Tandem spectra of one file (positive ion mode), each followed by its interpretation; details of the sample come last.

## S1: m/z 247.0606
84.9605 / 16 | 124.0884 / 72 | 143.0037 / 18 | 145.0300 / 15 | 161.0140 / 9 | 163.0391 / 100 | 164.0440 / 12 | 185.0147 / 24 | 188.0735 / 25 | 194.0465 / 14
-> C13H11O5+; most likely C13H10O5 as [M+H]+. No structure assigned. Some main peaks are unassigned, so the spectrum may be mixed. Observed at 65 s.

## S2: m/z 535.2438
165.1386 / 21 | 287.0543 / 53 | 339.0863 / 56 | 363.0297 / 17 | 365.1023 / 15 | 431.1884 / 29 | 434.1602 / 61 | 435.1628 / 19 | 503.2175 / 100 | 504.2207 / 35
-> Ion formula probably C30H35N2O7+. Estimated probability 0.72. Observed at 163 s.
Fragment ions: 165.1386 C10H17N2+; 287.0543 C15H11O6+; 339.0863 C19H15O6+; 365.1023 C21H17O6+; 434.1602 C25H24NO6+; 503.2175 C29H31N2O6+ (CH4O lost)

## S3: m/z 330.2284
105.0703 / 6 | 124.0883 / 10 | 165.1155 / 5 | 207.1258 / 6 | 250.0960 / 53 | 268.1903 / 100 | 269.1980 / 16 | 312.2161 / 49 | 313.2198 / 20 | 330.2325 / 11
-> Ion formula probably C17H32NO5+. Estimated probability 0.86. Observed at 185 s.
Fragment ions: 105.0703 C8H9+; 268.1903 C15H26NO3+ (C2H6O2 lost); 312.2161 C17H30NO4+ (H2O lost)

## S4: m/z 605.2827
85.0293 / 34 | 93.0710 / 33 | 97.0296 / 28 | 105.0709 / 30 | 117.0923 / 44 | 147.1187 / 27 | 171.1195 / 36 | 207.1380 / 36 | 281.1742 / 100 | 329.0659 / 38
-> Unknown. Observed at 187 s.

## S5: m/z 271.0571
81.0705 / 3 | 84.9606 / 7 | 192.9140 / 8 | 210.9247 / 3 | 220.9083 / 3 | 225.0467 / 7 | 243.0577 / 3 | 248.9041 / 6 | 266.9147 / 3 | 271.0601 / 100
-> Likely inorganic or metal-containing ion. Estimated probability 0.80. Observed at 220 s.

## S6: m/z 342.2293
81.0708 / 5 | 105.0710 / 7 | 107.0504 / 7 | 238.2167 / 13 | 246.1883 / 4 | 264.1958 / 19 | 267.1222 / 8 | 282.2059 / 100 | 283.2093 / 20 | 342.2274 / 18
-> Ion formula probably C18H32NO5+. Estimated probability 0.77. Observed at 277 s.
Fragment ions: 81.0708 C6H9+; 238.2167 C15H28NO+; 264.1958 C16H26NO2+ (C2H6O3 lost); 282.2059 C16H28NO3+ (C2H4O2 lost); 342.2274 C18H32NO5+ precursor

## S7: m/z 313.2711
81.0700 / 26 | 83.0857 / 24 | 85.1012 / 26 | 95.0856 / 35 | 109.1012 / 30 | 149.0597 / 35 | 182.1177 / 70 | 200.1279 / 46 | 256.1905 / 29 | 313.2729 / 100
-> Ion formula probably C19H37O3+. Observed at 302 s.

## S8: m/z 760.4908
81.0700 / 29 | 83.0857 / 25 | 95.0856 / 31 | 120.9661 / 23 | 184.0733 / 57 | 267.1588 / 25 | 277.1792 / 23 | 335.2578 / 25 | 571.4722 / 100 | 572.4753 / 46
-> Ion formula probably C43H71NO8P+. This spectrum alone may not be enough to confirm it. Estimated probability 0.63. Observed at 311 s.
Fragment ions: 81.0700 C6H9+; 83.0857 C6H11+; 95.0856 C7H11+; 184.0733 C5H15NO4P+; 267.1588 C15H23O4+; 277.1792 C17H25O3+; 335.2578 C21H35O3+; 571.4722 C37H63O4+

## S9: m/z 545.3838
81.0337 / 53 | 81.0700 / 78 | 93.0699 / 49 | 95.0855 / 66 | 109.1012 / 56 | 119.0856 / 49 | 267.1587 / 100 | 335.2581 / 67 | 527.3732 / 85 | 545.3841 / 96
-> Ion formula probably C33H53O6+. Estimated probability 0.79. Observed at 322 s.
Fragment ions: 81.0337 C5H5O+; 81.0700 C6H9+; 93.0699 C7H9+; 95.0855 C7H11+; 109.1012 C8H13+; 119.0856 C9H11+; 267.1587 C15H23O4+; 335.2581 C21H35O3+; 527.3732 C33H51O5+ (H2O lost); 545.3841 C33H53O6+ precursor

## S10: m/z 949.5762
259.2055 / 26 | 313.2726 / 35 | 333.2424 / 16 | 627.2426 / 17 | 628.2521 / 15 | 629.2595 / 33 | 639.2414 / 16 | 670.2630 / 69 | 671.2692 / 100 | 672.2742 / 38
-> Not annotated. Observed at 351 s.

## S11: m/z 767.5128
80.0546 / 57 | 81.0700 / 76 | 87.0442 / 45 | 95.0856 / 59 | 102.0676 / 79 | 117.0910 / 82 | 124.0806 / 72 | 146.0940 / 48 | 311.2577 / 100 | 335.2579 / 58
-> Fragments with one fitting formula: 117.0910 C6H13O2+, 95.0856 C7H11+, 87.0442 C4H7O2+, 81.0700 C6H9+. Observed at 382 s.

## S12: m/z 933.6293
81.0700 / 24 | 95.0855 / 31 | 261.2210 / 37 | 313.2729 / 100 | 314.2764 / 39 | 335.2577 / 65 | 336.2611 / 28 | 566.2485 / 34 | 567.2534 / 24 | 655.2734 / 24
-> Ion formula probably C53H89O13+. Estimated probability 0.58. Observed at 393 s.
Fragment ions: 81.0700 C6H9+; 95.0855 C7H11+; 261.2210 C18H29O+; 313.2729 C19H37O3+; 335.2577 C21H35O3+

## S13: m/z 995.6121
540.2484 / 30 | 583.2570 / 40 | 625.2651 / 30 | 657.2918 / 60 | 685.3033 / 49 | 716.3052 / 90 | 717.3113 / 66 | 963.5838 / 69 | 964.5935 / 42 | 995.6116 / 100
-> Mass differences fit CH4O to 963.5838. Observed at 407 s.

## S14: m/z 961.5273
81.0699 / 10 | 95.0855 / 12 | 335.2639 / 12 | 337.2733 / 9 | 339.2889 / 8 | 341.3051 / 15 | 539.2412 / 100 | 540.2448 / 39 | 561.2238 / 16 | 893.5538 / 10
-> Fragments with one fitting formula: 95.0855 C7H11+, 81.0699 C6H9+. Observed at 414 s.

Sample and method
Source: Zea mays with Bacillus subtilis
Acquired on: Q-Exactive
Preparation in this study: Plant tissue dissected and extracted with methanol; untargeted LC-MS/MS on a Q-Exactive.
Treatment: Bacillus subtilis inoculation
Extract: methanol
Material: corn plant tissue
Data set: Corn-Bacillus Interaction V
